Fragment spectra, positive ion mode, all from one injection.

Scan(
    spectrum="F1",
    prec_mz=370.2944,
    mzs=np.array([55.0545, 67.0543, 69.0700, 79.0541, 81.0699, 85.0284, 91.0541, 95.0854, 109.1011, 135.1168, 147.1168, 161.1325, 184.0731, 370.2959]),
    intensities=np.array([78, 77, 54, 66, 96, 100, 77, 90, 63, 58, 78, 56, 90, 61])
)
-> By mass alone: 161.1325 C12H17+, 147.1168 C11H15+, 135.1168 C10H15+, 109.1011 C8H13+, 95.0854 C7H11+, 91.0541 C7H7+, 85.0284 C4H5O2+, 81.0699 C6H9+, 79.0541 C6H7+, 69.0700 C5H9+, 67.0543 C5H7+, 55.0545 C4H7+. Often a marker: 91.0541 (benzyl or tropylium); isomers are possible. Formula: undetermined. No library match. It comes off at 12.4 min.

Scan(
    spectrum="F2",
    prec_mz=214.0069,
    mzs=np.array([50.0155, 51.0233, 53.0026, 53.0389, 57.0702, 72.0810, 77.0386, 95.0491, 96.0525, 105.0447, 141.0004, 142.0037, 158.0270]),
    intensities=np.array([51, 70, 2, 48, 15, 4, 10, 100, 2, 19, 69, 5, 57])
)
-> Formula: undetermined. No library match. It comes off at 11.8 min.

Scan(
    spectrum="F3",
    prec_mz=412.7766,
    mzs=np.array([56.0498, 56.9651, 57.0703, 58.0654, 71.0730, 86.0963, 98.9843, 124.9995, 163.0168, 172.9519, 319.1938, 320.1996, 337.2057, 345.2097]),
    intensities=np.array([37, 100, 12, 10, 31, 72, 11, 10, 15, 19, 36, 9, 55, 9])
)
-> By mass alone: 86.0963 C5H12N+, 58.0654 C3H8N+, 57.0703 C4H9+, 56.0498 C3H6N+. Formula: undetermined. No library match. It comes off at 11.4 min.

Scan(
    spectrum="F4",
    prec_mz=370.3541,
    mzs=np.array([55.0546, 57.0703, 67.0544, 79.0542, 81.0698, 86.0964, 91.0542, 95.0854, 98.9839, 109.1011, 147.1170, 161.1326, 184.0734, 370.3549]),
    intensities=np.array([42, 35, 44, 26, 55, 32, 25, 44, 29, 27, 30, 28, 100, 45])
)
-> By mass alone: 161.1326 C12H17+, 147.1170 C11H15+, 109.1011 C8H13+, 95.0854 C7H11+, 91.0542 C7H7+, 86.0964 C5H12N+, 81.0698 C6H9+, 79.0542 C6H7+, 67.0544 C5H7+, 57.0703 C4H9+, 55.0546 C4H7+. Often a marker: 91.0542 (benzyl or tropylium); isomers are possible. Formula: undetermined. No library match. It comes off at 14.8 min.

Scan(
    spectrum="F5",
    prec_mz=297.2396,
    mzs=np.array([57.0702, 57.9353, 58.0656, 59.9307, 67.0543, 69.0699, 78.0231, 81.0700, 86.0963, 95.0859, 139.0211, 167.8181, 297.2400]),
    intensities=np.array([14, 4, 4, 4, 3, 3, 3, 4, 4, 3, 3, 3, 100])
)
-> By mass alone: 95.0859 C7H11+, 86.0963 C5H12N+, 81.0700 C6H9+, 69.0699 C5H9+, 67.0543 C5H7+, 58.0656 C3H8N+, 57.0702 C4H9+. Often a marker: 86.0963 (leucine or isoleucine immonium); isomers are possible. Formula: undetermined. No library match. It comes off at 14.8 min.

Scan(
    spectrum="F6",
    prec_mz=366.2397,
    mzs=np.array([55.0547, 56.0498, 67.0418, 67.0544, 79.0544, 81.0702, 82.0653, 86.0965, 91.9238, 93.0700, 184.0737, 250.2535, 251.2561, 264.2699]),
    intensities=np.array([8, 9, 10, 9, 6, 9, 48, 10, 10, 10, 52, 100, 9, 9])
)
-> Composition C17H37NO5P+; not identified further. Class: Organic phosphoric acids and derivatives. It comes off at 10.7 min.
Annotated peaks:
- 55.0547 C4H7+
- 56.0498 C3H6N+
- 67.0544 C5H7+
- 79.0544 C6H7+
- 81.0702 C6H9+
- 82.0653 C5H8N+
- 86.0965 C5H12N+
- 93.0700 C7H9+
- 184.0737 C5H15NO4P+ (C12H22O lost)

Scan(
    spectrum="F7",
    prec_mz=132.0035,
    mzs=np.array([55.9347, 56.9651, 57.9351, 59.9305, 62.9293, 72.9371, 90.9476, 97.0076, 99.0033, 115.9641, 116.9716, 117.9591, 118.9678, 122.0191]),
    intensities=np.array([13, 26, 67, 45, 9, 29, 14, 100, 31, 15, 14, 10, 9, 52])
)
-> Likely inorganic or metal-containing ion. This scan alone may not settle the call. It comes off at 10.6 min.

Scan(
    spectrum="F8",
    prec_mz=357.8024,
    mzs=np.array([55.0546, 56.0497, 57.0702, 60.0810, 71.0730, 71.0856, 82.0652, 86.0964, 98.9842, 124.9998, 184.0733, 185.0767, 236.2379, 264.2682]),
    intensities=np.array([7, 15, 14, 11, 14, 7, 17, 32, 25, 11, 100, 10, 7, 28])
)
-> By mass alone: 86.0964 C5H12N+, 82.0652 C5H8N+, 71.0856 C5H11+, 60.0810 C3H10N+, 57.0702 C4H9+, 56.0497 C3H6N+, 55.0546 C4H7+. Formula: undetermined. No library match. It comes off at 13.3 min.

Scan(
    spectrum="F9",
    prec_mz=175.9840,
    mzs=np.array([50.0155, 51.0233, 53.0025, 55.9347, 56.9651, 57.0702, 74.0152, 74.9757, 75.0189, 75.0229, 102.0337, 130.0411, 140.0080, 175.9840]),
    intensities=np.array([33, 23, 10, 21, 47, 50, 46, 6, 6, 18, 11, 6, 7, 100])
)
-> Precursor loses HCl to 140.0080. Formula: undetermined. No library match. It comes off at 9.5 min.

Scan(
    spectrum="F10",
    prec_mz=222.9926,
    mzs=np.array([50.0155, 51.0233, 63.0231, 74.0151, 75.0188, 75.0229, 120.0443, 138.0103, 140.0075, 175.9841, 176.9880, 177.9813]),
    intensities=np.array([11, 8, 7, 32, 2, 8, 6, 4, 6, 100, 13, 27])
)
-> By mass alone: 63.0231 C5H3+, 51.0233 C4H3+. Formula: undetermined. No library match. It comes off at 9.5 min.

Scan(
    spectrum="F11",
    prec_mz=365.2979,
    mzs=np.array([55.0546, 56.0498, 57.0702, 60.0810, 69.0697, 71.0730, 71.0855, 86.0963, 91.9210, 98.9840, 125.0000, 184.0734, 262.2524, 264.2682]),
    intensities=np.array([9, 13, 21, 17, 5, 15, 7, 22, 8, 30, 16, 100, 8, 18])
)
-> By mass alone: 86.0963 C5H12N+, 71.0855 C5H11+, 69.0697 C5H9+, 60.0810 C3H10N+, 57.0702 C4H9+, 56.0498 C3H6N+, 55.0546 C4H7+. Formula: undetermined. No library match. It comes off at 13.4 min.

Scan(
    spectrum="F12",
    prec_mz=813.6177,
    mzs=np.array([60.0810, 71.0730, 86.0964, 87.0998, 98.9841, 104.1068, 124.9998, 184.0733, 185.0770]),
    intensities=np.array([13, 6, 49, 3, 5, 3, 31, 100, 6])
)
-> Tentatively the lipid PC 38:3 (C46H86NO8P, [M+H]+). What was isolated is the M+1 isotope of that ion. It comes off at 13.6 min.

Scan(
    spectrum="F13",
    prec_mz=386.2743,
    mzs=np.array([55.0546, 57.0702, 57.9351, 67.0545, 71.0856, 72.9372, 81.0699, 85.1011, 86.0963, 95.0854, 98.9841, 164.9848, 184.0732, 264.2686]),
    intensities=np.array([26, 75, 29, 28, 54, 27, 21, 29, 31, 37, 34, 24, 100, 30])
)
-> By mass alone: 95.0854 C7H11+, 86.0963 C5H12N+, 85.1011 C6H13+, 81.0699 C6H9+, 71.0856 C5H11+, 67.0545 C5H7+, 57.0702 C4H9+, 55.0546 C4H7+. Formula: undetermined. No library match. It comes off at 12.9 min.

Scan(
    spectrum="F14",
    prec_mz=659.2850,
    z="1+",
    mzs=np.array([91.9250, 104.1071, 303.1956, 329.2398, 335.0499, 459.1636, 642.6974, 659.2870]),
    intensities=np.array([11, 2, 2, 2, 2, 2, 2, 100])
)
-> Best ion formula, uncertain: C33H50NaO8P2+. This ion alone may not settle the call. It comes off at 14.9 min.

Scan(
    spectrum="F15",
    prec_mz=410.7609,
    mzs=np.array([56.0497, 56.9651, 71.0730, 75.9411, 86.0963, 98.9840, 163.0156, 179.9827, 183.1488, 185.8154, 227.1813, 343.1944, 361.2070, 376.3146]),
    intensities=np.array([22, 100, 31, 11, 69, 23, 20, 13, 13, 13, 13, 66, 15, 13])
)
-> By mass alone: 86.0963 C5H12N+, 56.0497 C3H6N+. Often a marker: 86.0963 (leucine or isoleucine immonium); isomers are possible. Formula: undetermined. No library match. It comes off at 10.2 min.

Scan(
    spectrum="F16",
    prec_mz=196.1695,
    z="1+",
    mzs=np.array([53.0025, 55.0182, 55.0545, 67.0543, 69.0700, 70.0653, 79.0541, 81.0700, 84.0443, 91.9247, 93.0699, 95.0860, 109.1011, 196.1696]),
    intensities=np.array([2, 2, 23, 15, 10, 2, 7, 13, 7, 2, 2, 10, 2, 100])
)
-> Ion C12H22NO+, likely [M+H]+ of C12H21NO; structure open. It comes off at 10.1 min.
Annotated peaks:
- 53.0025 C3HO+ (C9H21N lost)
- 55.0182 C3H3O+ (C9H19N lost)
- 55.0545 C4H7+ (C8H15NO lost)
- 67.0543 C5H7+ (C7H15NO lost)
- 69.0700 C5H9+ (C7H13NO lost)
- 70.0653 C4H8N+ (C8H14O lost)
- 79.0541 C6H7+ (C6H15NO lost)
- 81.0700 C6H9+ (C6H13NO lost)
- 84.0443 C4H6NO+ (C8H16 lost)
- 93.0699 C7H9+ (C5H13NO lost)
- 95.0860 C7H11+ (C5H11NO lost)
- 109.1011 C8H13+ (C4H9NO lost)
- 196.1696 C12H22NO+ precursor
Candidates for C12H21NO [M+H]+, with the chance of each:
- 5-[(E)-oct-1-enyl]pyrrolidin-2-one, CCCCCCC=CC1CCC(=O)N1 (0.16)
- none of these (0.84)

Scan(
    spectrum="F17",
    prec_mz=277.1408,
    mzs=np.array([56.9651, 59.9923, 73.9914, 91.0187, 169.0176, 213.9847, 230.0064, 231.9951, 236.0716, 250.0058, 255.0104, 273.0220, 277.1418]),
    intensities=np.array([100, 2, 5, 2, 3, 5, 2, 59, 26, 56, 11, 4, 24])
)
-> Best ion formula, uncertain: C14H22NaO4+. This ion alone may not settle the call. Some main peaks are unassigned, so the spectrum may be mixed. It comes off at 9.8 min.

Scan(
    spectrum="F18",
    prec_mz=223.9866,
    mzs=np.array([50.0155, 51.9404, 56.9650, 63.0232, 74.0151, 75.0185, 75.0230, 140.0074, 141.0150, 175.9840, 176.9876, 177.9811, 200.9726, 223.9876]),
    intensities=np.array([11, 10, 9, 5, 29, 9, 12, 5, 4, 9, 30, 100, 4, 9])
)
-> Precursor loses CH2O2 to 177.9811. Formula candidates: C7H8Cl2NO3+ 0.78. If right, neutral C7H7Cl2NO3, [M+H]+. Under C7H8Cl2NO3+: fragments: 177.9811 C6H6Cl2NO+, 63.0232 C5H3+. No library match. It comes off at 9.5 min.

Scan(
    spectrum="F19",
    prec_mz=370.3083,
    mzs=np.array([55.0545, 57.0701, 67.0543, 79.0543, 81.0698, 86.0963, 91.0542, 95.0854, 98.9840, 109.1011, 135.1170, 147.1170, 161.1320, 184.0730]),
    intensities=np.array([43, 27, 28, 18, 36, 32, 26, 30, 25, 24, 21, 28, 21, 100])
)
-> By mass alone: 161.1320 C12H17+, 147.1170 C11H15+, 135.1170 C10H15+, 109.1011 C8H13+, 95.0854 C7H11+, 91.0542 C7H7+, 86.0963 C5H12N+, 81.0698 C6H9+, 79.0543 C6H7+, 67.0543 C5H7+, 57.0701 C4H9+, 55.0545 C4H7+. Often a marker: 91.0542 (benzyl or tropylium); isomers are possible. Formula: undetermined. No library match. It comes off at 14.3 min.

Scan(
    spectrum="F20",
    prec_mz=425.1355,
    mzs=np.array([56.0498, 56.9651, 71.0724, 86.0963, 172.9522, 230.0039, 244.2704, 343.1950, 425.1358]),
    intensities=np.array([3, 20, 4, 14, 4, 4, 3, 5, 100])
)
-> By mass alone: 86.0963 C5H12N+, 56.0498 C3H6N+. Often a marker: 86.0963 (leucine or isoleucine immonium); isomers are possible. Formula: undetermined. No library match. It comes off at 10.2 min.

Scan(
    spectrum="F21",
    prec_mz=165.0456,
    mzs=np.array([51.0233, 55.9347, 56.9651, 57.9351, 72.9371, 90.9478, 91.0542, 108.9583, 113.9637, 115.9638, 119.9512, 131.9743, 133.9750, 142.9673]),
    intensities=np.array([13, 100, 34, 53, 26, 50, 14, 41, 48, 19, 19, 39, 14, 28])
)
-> By mass alone: 91.0542 C7H7+, 51.0233 C4H3+. Formula: undetermined. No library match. It comes off at 9.8 min.

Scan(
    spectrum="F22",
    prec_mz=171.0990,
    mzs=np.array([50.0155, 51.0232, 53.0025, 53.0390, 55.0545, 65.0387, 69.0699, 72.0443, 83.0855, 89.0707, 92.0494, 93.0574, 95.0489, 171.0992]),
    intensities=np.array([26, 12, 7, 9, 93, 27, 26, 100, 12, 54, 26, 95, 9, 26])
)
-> Composition C12H12N+; not identified further. Class: Benzene and substituted derivatives. What was isolated is the M+1 isotope of that ion. It comes off at 11.8 min.

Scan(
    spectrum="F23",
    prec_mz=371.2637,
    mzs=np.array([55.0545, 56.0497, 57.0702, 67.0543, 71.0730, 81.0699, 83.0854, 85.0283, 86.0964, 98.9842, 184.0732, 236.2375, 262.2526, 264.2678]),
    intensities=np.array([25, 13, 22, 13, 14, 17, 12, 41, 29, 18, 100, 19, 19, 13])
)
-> By mass alone: 86.0964 C5H12N+, 85.0283 C4H5O2+, 83.0854 C6H11+, 81.0699 C6H9+, 67.0543 C5H7+, 57.0702 C4H9+, 56.0497 C3H6N+, 55.0545 C4H7+. Formula: undetermined. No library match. It comes off at 13.7 min.

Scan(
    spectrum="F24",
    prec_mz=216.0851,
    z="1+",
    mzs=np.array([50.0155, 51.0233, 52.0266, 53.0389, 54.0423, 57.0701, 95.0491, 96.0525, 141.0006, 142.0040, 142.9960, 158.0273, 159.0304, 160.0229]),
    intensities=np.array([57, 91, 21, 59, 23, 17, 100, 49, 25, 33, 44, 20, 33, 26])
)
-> Precursor loses C4H8 to 160.0229. By mass alone: 57.0701 C4H9+, 53.0389 C4H5+, 51.0233 C4H3+. Formula: undetermined. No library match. It comes off at 8.9 min.

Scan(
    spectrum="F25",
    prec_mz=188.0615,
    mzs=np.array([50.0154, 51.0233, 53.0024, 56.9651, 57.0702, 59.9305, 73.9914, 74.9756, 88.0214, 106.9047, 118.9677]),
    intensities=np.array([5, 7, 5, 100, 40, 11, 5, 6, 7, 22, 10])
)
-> Formula: undetermined. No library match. It comes off at 13.6 min.

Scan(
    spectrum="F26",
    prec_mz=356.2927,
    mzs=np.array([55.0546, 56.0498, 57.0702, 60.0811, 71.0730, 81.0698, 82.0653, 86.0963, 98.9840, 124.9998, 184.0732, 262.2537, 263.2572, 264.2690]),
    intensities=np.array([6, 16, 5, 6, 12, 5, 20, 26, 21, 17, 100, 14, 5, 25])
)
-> By mass alone: 86.0963 C5H12N+, 82.0653 C5H8N+, 60.0811 C3H10N+, 57.0702 C4H9+, 56.0498 C3H6N+, 55.0546 C4H7+. Formula: undetermined. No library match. It comes off at 11.2 min.

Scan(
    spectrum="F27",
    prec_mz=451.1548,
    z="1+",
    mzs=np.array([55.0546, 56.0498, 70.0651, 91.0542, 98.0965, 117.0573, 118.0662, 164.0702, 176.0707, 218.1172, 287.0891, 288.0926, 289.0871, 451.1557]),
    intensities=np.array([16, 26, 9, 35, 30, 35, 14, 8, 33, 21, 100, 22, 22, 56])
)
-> By mass alone: 98.0965 C6H12N+, 91.0542 C7H7+, 70.0651 C4H8N+, 56.0498 C3H6N+, 55.0546 C4H7+. Often a marker: 91.0542 (benzyl or tropylium); isomers are possible. Formula: undetermined. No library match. It comes off at 9.1 min.

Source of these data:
Source: Homo sapiens
MS platform: Q Exactive
Clinical group: first episode psychosis
Material: plasma
Dataset: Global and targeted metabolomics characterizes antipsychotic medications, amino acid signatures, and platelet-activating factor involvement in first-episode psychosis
